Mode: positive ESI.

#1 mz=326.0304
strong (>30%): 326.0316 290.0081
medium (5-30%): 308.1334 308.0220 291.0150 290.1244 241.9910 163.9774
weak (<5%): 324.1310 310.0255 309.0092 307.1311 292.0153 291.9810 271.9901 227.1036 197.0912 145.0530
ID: Losses from the precursor: 2 H2O to 290.0081, C6H10O5 to 163.9774. tR 0.3 min.

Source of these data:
Species: Mus musculus
Acquired on: maXis
Study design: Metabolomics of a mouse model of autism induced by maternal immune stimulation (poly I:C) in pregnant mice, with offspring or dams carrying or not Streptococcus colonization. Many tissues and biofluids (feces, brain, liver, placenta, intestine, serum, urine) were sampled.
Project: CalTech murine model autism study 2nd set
